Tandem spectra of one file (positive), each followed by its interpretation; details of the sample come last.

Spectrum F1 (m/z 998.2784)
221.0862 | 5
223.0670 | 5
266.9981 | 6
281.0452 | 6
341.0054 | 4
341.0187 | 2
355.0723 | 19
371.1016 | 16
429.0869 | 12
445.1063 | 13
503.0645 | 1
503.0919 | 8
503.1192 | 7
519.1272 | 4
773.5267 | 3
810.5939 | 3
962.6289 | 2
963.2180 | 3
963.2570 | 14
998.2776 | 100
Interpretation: Likely siloxane background ion. A better scan would help confirm this. Confidence 0.87. Retention 7.3 min.

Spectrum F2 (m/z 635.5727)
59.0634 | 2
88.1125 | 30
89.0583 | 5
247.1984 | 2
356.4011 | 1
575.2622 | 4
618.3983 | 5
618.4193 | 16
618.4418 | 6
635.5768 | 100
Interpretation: Fragments with one fitting formula: 89.0583 C4H9O2+, 88.1125 C5H14N+. Often a marker: 89.0583 (polyethylene glycol unit); isomers are possible. Retention 6.9 min.

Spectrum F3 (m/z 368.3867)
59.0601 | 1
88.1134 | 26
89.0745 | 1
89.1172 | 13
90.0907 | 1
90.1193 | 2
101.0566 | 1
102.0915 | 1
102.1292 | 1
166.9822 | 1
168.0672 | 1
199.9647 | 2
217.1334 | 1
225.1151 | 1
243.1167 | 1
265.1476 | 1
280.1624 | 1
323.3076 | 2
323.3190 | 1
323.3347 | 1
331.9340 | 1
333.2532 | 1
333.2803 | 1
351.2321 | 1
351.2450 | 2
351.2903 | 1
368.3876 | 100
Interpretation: Fragments with one fitting formula: 102.1292 C6H16N+, 88.1134 C5H14N+. Retention 6.1 min.

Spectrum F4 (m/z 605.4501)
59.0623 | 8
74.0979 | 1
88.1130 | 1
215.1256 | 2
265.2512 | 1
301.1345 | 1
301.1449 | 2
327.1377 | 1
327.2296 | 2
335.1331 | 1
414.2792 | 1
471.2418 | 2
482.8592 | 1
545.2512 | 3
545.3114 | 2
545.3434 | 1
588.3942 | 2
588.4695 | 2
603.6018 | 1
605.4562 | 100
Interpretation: Fragments with one fitting formula: 88.1130 C5H14N+, 74.0979 C4H12N+. Retention 5.7 min.

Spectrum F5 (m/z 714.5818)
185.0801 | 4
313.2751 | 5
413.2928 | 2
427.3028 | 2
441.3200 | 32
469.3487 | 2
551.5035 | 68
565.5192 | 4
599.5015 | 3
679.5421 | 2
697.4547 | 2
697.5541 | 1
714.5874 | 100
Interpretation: C41H80NO8+; most likely C41H76O8 as [M+NH4]+. No structure assigned. Confidence 0.96. Retention 7.1 min.
Peak assignments: 714.5874 C41H80NO8+ precursor; 599.5015 C39H67O4+; 565.5192 C36H69O4+; 551.5035 C35H67O4+; 441.3200 C25H45O6+; 313.2751 C19H37O3+; 185.0801 C9H13O4+

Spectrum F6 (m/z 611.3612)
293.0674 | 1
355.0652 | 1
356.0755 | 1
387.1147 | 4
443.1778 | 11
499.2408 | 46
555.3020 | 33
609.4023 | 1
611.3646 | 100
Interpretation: Ion formula probably C40H52O3P+. Confidence 0.66. Retention 5.8 min.
Possible structures for C40H51O3P [M+H]+ (probability): CC(C)(C)c1ccc(OP(Oc2ccc(-c3ccccc3)cc2)Oc2ccc(C(C)(C)C)cc2C(C)(C)C)c(C(C)(C)C)c1 (in silico), p=10%; not listed, p=90%
Peak assignments: 611.3646 C40H52O3P+ precursor; 555.3020 C36H44O3P+; 499.2408 C32H36O3P+; 443.1778 C28H28O3P+; 387.1147 C24H20O3P+

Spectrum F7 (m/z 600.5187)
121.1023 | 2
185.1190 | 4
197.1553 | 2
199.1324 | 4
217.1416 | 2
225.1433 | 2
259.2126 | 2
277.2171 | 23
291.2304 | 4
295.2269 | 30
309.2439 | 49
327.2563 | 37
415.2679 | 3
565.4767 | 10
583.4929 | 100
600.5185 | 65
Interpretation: Ion formula probably C35H70NO6+. Confidence 0.74. Retention 6.1 min.
Peak assignments: 600.5185 C35H70NO6+ precursor; 583.4929 C35H67O6+; 565.4767 C35H65O5+; 309.2439 C19H33O3+; 295.2269 C18H31O3+; 277.2171 C18H29O2+; 199.1324 C11H19O3+

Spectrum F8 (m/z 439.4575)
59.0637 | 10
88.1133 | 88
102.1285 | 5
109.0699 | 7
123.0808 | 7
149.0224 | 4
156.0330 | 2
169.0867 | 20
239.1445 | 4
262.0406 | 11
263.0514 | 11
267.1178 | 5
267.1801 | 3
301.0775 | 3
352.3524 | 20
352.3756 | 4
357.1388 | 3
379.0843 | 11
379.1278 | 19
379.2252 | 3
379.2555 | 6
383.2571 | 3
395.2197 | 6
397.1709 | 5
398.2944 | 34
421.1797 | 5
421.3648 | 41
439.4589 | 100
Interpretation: Ion formula probably C28H59N2O+. A better scan would help confirm this. Retention 5.2 min.

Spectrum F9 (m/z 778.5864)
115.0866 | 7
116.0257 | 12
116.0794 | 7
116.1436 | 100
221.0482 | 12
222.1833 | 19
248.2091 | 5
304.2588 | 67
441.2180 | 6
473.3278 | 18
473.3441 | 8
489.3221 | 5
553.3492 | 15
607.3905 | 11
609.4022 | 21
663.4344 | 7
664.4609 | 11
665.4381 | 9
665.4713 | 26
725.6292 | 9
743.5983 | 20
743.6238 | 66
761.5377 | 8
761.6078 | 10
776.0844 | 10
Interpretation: Fragments with one fitting formula: 116.1436 C7H18N+, 115.0866 C5H11N2O+. Retention 7.6 min.

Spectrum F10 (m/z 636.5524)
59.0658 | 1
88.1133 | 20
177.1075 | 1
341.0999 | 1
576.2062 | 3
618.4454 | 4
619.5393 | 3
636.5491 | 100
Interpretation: Ion formula probably C39H74NO5+. Likely class: Glycerolipids. A better scan would help confirm this. Confidence 0.88. Retention 7.3 min.

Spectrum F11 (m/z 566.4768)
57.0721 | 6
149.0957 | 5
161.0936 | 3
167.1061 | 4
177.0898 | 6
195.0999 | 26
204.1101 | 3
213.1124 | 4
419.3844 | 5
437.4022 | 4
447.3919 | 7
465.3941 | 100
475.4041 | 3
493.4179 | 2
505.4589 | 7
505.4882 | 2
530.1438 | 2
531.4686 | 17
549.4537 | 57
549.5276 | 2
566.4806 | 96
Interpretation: Formula candidates: C34H64NO5+ (85% of fragment height). The first would be C34H60O5 as [M+NH4]+. Assuming C34H64NO5+: peaks explained: 549.4537 C34H61O5+, 505.4589 C33H61O3+, 465.3941 C29H53O4+, 419.3844 C28H51O2+, 195.0999 C11H15O3+, 177.0898 C11H13O2+, 167.1061 C10H15O2+, 149.0957 C10H13O+. Losses from the precursor: NH3 to 549.4537. Retention 7.3 min.

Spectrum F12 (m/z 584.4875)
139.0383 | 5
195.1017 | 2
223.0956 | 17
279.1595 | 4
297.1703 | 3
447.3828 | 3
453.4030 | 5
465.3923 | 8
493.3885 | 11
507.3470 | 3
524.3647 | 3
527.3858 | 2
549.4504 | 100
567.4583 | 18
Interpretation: Losses from the precursor: NH3 to 567.4583, H2O + NH3 to 549.4504. Retention 6.9 min.

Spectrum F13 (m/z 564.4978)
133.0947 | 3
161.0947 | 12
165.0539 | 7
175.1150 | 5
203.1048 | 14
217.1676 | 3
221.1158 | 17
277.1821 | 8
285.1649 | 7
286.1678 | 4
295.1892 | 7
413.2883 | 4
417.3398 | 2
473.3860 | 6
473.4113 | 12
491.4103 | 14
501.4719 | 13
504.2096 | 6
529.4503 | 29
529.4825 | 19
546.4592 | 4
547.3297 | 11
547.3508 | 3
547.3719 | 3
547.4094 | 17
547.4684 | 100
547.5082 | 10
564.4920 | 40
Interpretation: Ion formula probably C35H66NO4+. Confidence 0.52. Retention 7.3 min.
Peak assignments: 564.4920 C35H66NO4+ precursor; 547.4684 C35H63O4+; 501.4719 C34H61O2+; 491.4103 C31H55O4+; 295.1892 C17H27O4+; 221.1158 C13H17O3+; 203.1048 C13H15O2+; 165.0539 C9H9O3+; 161.0947 C11H13O+

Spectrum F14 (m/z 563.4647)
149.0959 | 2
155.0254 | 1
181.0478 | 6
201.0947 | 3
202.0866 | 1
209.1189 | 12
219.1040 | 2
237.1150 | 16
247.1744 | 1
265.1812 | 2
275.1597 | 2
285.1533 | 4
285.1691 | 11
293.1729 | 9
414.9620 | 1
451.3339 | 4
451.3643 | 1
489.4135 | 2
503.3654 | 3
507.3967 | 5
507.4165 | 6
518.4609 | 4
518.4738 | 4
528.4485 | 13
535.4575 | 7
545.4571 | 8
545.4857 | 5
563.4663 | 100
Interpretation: Formula candidates: C30H63N2O7+ (84% of fragment height). Losses from the precursor: H2O to 545.4571. Retention 7.1 min.

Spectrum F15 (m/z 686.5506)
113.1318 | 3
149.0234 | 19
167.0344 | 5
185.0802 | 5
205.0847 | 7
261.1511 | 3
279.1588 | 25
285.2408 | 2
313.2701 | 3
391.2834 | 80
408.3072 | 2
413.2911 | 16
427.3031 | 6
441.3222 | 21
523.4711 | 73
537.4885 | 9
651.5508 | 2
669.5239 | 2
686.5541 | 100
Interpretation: Formula candidates: C39H77NO6P+ (98% of fragment height); C38H76N3O5S+ (100% of fragment height). Retention 6.4 min.

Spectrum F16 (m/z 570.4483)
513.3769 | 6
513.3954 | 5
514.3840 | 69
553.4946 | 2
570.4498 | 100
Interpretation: Formula candidates: C36H60NO4+ (83% of fragment height). Losses from the precursor: C4H8 to 514.3840. Retention 6.9 min.

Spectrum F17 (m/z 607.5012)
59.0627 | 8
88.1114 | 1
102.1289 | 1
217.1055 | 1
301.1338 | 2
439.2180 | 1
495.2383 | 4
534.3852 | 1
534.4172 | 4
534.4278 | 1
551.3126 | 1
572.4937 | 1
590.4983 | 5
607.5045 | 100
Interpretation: Fragments with one fitting formula: 102.1289 C6H16N+, 88.1114 C5H14N+. Retention 7.3 min.

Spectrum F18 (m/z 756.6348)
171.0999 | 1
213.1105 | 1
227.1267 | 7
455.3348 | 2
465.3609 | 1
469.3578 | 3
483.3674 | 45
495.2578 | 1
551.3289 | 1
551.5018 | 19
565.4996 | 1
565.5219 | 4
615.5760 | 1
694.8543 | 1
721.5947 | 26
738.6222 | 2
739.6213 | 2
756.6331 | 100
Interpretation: Ion formula probably C44H86NO8+. Retention 7.5 min.
Peak assignments: 756.6331 C44H86NO8+ precursor; 721.5947 C44H81O7+; 565.5219 C36H69O4+; 551.5018 C35H67O4+; 483.3674 C28H51O6+; 455.3348 C26H47O6+; 227.1267 C12H19O4+

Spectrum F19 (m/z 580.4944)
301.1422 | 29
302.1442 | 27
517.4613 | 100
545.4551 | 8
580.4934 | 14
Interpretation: Ion formula probably C35H66NO5+. Confidence 0.58. Retention 7.3 min.
Peak assignments: 580.4934 C35H66NO5+ precursor; 545.4551 C35H61O4+; 517.4613 C34H61O3+

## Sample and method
Source: Mus musculus
Study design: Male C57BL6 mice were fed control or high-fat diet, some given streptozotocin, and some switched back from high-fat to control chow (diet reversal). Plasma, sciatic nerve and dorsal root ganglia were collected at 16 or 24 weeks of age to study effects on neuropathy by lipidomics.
Sample: strain: C57BL/6; time: 16 weeks of age; treatment: control diet; material: dorsal root ganglia
Project: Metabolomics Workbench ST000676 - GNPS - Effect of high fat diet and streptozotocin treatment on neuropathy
